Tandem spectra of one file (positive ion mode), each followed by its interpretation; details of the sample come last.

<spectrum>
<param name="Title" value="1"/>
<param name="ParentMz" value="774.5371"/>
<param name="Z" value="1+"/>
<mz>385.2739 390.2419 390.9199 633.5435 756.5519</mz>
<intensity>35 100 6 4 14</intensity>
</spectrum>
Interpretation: Tentative composition C45H77NO7P+. Estimated probability 0.82. Retention time: 41.7 min.
Fragment ions: 385.2739 = C28H35N+•; 390.2419 = C26H32NO2+

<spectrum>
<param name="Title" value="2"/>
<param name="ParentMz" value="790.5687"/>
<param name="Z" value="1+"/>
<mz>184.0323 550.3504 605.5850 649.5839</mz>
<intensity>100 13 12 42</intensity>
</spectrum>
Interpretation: Tentative composition C46H81NO7P+. This scan alone may not settle the call. Retention time: 39.9 min.

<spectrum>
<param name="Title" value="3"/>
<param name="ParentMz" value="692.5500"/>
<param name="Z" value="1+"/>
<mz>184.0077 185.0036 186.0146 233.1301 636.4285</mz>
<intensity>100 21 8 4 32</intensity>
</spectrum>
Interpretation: Tentative composition C38H79NO7P+. This scan alone may not settle the call. Retention time: 40.3 min.

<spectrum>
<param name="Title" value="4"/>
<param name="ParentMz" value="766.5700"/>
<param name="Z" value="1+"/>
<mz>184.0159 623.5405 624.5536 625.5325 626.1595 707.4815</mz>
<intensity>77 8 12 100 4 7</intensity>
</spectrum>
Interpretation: Tentative composition C44H81NO7P+. This scan alone may not settle the call. Estimated probability 0.69. Retention time: 36.9 min.

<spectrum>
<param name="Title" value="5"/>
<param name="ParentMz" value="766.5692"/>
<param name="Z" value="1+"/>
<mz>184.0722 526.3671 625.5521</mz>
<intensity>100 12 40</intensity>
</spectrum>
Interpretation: Tentative composition C44H81NO7P+. Estimated probability 0.88. Retention time: 41.1 min.
Fragment ions: 184.0722 = C5H15NO4P+; 625.5521 = C42H73O3+

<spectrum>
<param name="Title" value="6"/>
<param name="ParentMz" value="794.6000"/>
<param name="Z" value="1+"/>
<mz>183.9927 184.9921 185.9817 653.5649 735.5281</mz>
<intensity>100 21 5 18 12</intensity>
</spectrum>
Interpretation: Tentative composition C46H85NO7P+. Estimated probability 0.51. Retention time: 40.5 min.
Fragment ions: 735.5281 = C43H76O7P+ loss of C3H9N

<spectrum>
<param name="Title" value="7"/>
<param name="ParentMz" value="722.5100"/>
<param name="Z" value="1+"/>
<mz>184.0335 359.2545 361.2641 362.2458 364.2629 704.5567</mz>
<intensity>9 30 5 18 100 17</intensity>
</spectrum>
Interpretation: Tentative composition C41H73NO7P+. This scan alone may not settle the call. Retention time: 38.7 min.

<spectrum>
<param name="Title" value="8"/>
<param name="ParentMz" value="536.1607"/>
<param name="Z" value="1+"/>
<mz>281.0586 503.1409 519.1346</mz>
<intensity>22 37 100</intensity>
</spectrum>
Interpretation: Likely siloxane background ion. This scan alone may not settle the call. Estimated probability 0.93. Retention time: 42.0 min.

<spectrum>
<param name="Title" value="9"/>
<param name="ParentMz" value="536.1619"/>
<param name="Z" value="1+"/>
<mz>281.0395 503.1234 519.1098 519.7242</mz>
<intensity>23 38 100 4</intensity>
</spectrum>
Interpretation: Likely siloxane background ion. This scan alone may not settle the call. Estimated probability 0.93. Retention time: 41.0 min.

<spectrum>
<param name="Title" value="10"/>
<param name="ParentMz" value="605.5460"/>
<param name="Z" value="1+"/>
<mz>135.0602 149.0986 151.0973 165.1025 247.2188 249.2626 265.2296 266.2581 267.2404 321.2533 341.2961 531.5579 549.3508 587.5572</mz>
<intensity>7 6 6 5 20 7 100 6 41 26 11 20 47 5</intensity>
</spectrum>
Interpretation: Composition C39H73O4+; not identified further. This scan alone may not settle the call. Retention time: 36.5 min.

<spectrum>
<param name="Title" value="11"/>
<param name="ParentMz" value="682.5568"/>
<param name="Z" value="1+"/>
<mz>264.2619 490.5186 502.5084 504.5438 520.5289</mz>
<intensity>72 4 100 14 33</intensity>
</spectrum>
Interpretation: Likely inorganic or metal-containing ion. Estimated probability 0.80. Retention time: 38.6 min.

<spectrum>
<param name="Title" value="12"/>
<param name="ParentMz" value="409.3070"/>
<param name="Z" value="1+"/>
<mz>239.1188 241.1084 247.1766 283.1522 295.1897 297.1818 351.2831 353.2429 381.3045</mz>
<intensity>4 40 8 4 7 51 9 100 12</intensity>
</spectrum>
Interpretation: Tentative composition C28H41O2+. This scan alone may not settle the call. Some main peaks are unassigned, so the spectrum may be mixed. Retention time: 40.7 min.

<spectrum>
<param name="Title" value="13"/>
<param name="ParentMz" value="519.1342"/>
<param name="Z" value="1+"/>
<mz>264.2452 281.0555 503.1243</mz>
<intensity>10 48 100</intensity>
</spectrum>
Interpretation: Likely siloxane background ion. This scan alone may not settle the call. Estimated probability 0.93. Retention time: 41.3 min.

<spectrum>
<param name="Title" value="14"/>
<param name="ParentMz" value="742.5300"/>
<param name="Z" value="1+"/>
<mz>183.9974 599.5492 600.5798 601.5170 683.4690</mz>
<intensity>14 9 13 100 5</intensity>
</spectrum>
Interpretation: Tentative composition C39H78NNaO8P+. This scan alone may not settle the call. Estimated probability 0.72. Retention time: 39.6 min.
Fragment ions: 183.9974 = CH8NNaO6P+; 599.5492 = C37H76O3P+

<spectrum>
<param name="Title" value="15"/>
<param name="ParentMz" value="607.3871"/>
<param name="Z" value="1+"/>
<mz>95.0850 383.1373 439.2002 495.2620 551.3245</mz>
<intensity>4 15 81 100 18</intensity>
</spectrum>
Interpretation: C38H56O4P+; most likely C38H55O4P as [M+H]+. No structure assigned. Likely class: Organic phosphoric acids and derivatives. Estimated probability 0.88. Retention time: 38.9 min.
Ranked candidates for C38H55O4P [M+H]+: CC(C)(C)c1ccc(OP(=O)(Oc2ccc(C(C)(C)C)cc2C(C)(C)C)Oc2ccc(C(C)(C)C)cc2C(C)(C)C)cc1 (in silico): 16%; (2-tert-butylphenyl) bis(2,4-ditert-butylphenyl) phosphate, CC(C)(C)c1ccc(OP(=O)(Oc2ccccc2C(C)(C)C)Oc2ccc(C(C)(C)C)cc2C(C)(C)C)c(C(C)(C)C)c1: 4%; other: 80%
Fragment ions: 95.0850 = C7H11+; 383.1373 = C22H24O4P+; 439.2002 = C26H32O4P+; 495.2620 = C30H40O4P+; 551.3245 = C34H48O4P+ loss of C4H8

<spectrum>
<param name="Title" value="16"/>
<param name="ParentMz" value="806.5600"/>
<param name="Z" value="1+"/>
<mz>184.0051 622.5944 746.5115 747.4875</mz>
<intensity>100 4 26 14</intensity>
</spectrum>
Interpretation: Tentative composition C46H81NO8P+. This scan alone may not settle the call. Estimated probability 0.62. Retention time: 38.2 min.
Fragment ions: 747.4875 = C43H72O8P+ loss of C3H9N

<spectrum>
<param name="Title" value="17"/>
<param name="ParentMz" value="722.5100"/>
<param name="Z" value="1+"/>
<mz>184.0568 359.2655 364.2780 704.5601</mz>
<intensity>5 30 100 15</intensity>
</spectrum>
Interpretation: Tentative composition C41H73NO7P+. This scan alone may not settle the call. Retention time: 39.8 min.

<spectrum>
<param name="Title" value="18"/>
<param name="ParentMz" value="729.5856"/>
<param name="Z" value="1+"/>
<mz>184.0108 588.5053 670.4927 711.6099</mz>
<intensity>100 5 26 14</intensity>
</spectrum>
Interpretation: Tentative composition C41H82N2O6P+. Retention time: 37.8 min.

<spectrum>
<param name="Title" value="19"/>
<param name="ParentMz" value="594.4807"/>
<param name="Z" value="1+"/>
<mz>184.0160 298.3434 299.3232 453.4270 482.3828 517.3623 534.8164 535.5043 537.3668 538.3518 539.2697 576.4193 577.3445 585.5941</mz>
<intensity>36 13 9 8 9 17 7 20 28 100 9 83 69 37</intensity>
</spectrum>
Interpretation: Composition C32H69NO6P+; not identified further. This scan alone may not settle the call. Some main peaks are unassigned, so the spectrum may be mixed. Retention time: 36.3 min.

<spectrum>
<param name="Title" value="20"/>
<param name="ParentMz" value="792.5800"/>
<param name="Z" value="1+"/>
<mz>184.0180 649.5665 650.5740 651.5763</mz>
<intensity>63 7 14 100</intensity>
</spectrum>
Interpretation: Tentative composition C46H83NO7P+. This scan alone may not settle the call. Retention time: 39.0 min.

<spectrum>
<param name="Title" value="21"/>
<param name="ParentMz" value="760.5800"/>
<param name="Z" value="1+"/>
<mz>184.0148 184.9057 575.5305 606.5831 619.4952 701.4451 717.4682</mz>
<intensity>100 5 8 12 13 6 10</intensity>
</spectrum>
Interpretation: Tentatively the lipid PC 34:1 (C42H82NO8P, [M+H]+). This scan alone may not settle the call. Estimated probability 0.61. Retention time: 36.1 min.
Fragment ions: 184.0148 = C7H7NO3P+

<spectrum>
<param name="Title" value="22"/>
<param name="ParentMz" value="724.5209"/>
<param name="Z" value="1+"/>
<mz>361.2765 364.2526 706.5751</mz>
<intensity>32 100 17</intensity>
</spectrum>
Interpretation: Tentative composition C41H75NO7P+. This scan alone may not settle the call. Retention time: 41.9 min.

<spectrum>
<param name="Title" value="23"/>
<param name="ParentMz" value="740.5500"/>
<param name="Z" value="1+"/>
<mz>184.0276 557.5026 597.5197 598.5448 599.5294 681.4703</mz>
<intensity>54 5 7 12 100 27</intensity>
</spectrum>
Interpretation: Probably PC O-34:4, C42H78NO7P, as [M+H]+. This scan alone may not settle the call. Estimated probability 0.75. Retention time: 36.3 min.
Fragment ions: 184.0276 = C8H9O3P+•; 597.5197 = C40H69O3+

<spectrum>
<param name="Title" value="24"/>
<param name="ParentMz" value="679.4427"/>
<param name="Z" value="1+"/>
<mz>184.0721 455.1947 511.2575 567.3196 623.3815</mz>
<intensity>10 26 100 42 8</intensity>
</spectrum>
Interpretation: C42H64O5P+; most likely C42H63O5P as [M+H]+. No structure assigned. Likely class: Organic phosphoric acids and derivatives. Estimated probability 0.81. Retention time: 37.4 min.
Fragment ions: 455.1947 = C26H32O5P+; 511.2575 = C30H40O5P+; 567.3196 = C34H48O5P+; 623.3815 = C38H56O5P+ loss of C4H8

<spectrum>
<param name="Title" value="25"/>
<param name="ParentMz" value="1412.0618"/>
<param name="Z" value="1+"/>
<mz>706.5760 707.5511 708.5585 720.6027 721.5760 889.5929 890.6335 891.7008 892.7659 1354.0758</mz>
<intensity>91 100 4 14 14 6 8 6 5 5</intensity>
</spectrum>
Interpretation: Tentative composition C76H153N2O16P2+. Another ion of the same compound would help confirm this. Some main peaks are unassigned, so the spectrum may be mixed. Retention time: 36.9 min.

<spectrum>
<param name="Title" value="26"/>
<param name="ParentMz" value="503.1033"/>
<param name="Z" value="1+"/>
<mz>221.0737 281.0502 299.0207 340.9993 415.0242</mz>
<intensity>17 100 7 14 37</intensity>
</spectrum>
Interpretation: Likely siloxane background ion. This scan alone may not settle the call. Estimated probability 0.93. Retention time: 41.2 min.

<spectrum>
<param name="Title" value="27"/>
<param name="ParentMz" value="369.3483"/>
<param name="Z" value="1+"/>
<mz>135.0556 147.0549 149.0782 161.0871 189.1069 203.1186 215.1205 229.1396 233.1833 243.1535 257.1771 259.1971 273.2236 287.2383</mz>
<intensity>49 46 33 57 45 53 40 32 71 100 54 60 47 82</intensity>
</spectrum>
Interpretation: Tentative composition C27H45+. This scan alone may not settle the call. Some main peaks are unassigned, so the spectrum may be mixed. Retention time: 40.3 min.

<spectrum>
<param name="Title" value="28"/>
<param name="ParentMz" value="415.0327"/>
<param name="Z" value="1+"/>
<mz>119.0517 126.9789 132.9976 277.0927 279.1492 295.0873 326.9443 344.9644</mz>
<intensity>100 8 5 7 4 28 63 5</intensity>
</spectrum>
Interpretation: Candidate ion formulas, none certain: C16H16ClN2O7S+ (score 0.15, explains 56%). Retention time: 41.3 min.

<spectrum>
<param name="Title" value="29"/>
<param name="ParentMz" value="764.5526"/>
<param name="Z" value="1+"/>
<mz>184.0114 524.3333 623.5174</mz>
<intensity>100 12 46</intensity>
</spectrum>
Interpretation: Tentative composition C44H79NO7P+. This scan alone may not settle the call. Estimated probability 0.70. Retention time: 37.6 min.

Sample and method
Organism: Homo sapiens
MS platform: LTQ Orbitrap Velos
Preparation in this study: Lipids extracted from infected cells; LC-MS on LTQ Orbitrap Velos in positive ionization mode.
Strain: 2B4
Treatment: icSARS-CoV delta ORF6 mutant infection
Dose: MOI 5
Material: cells
Time: 12 h post-infection
Method: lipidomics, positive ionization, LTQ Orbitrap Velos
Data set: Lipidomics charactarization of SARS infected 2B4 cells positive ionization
Keywords: proteomics
